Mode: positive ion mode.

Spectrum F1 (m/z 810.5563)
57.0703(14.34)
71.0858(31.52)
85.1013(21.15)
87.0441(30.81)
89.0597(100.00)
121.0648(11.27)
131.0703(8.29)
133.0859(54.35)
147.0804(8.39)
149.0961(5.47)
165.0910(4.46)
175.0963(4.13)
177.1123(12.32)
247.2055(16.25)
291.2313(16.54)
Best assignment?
[M+NH4]+ of C41H76O14; a weak lead is CCCCCCCCCc1ccc(OCCOCCOCCOCCOCCOCCOCCOCCOCCOCCOCCOCCOCCO)cc1 or something close to it. tR 6.6 min.
Peaks: 57.0703 C4H9+; 71.0858 C5H11+; 85.1013 C6H13+; 87.0441 C4H7O2+; 89.0597 C4H9O2+; 121.0648 C8H9O+; 131.0703 C6H11O3+; 147.0804 C10H11O+; 149.0961 C10H13O+; 165.0910 C10H13O2+; 175.0963 C8H15O4+; 177.1123 C8H17O4+; 247.2055 C17H27O+; 291.2313 C19H31O2+
Possible structures for C41H76O14 [M+NH4]+ (probability): CCCCCCCCCc1ccc(OCCOCCOCCOCCOCCOCCOCCOCCOCCOCCOCCOCCOCCO)cc1: 0.23; CCCCCCC(C)(C)c1ccc(OCCOCCOCCOCCOCCOCCOCCOCCOCCOCCOCCOCCOCCO)cc1: 0.05; CCC(C)CCC(CC)c1ccc(OCCOCCOCCOCCOCCOCCOCCOCCOCCOCCOCCOCCOCCO)cc1: 0.05; CCCCCC(C)(CC)c1ccc(OCCOCCOCCOCCOCCOCCOCCOCCOCCOCCOCCOCCOCCO)cc1: 0.03; something else: 0.64

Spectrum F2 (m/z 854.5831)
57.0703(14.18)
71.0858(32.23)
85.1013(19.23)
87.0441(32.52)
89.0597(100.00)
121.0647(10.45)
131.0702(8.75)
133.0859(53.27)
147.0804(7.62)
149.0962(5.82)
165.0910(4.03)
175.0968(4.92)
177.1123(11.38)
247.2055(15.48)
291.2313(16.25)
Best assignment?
[M+NH4]+ of C43H80O15; a weak lead is CCCCCCCCCc1ccc(OCCOCCOCCOCCOCCOCCOCCOCCOCCOCCOCCOCCOCCOCCO)cc1 or something close to it. Likely class: Phenol ethers. tR 6.6 min.
Peaks: 57.0703 C4H9+; 71.0858 C5H11+; 85.1013 C6H13+; 87.0441 C4H7O2+; 89.0597 C4H9O2+; 121.0647 C8H9O+; 131.0702 C6H11O3+; 147.0804 C10H11O+; 149.0962 C10H13O+; 165.0910 C10H13O2+; 175.0968 C8H15O4+; 177.1123 C8H17O4+; 247.2055 C17H27O+; 291.2313 C19H31O2+
Possible structures for C43H80O15 [M+NH4]+ (probability): CCCCCCCCCc1ccc(OCCOCCOCCOCCOCCOCCOCCOCCOCCOCCOCCOCCOCCOCCO)cc1: 0.33; CCC(C)CCC(CC)c1ccc(OCCOCCOCCOCCOCCOCCOCCOCCOCCOCCOCCOCCOCCOCCO)cc1: 0.06; CCCCCCC(C)(C)c1ccc(OCCOCCOCCOCCOCCOCCOCCOCCOCCOCCOCCOCCOCCOCCO)cc1: 0.04; something else: 0.57

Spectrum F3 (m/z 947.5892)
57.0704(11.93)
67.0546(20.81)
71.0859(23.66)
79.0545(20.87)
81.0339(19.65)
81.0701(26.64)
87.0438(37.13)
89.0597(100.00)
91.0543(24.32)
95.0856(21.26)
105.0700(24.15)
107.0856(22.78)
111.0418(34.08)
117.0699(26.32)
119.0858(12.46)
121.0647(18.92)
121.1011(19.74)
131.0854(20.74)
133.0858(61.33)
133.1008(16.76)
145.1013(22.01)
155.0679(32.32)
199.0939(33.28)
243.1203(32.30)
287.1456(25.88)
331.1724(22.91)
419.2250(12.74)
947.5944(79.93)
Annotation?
[M+Na]+ of C47H88O17; a weak lead is CCCCCCCCCc1ccc(OCCOCCOCCOCCOCCOCCOCCOCCOCCOCCOCCOCCOCCOCCOCCOCCO)cc1 or something close to it. Another ion of the same compound would help confirm this. tR 6.6 min.
Peaks: 57.0704 C4H9+; 67.0546 C5H7+; 71.0859 C5H11+; 79.0545 C6H7+; 81.0339 C5H5O+; 81.0701 C6H9+; 87.0438 C4H7O2+; 89.0597 C4H9O2+; 91.0543 C7H7+; 95.0856 C7H11+; 105.0700 C8H9+; 107.0856 C8H11+; 111.0418 C4H8NaO2+; 117.0699 C9H9+; 119.0858 C9H11+; 121.0647 C8H9O+; 121.1011 C9H13+; 131.0854 C10H11+; 145.1013 C11H13+; 155.0679 C6H12NaO3+; 199.0939 C8H16NaO4+; 243.1203 C10H20NaO5+; 287.1456 C12H24NaO6+; 331.1724 C14H28NaO7+; 419.2250 C18H36NaO9+; 947.5944 C47H88NaO17+ (precursor)

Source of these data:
Organism: Homo sapiens
Instrument: Q Exactive
Study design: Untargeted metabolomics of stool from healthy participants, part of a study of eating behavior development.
Method: C18 RP-UHPLC, Q Exactive, positive mode
Clinical group: healthy
Material: stool
Extract: ethanol-water (9:1)
Data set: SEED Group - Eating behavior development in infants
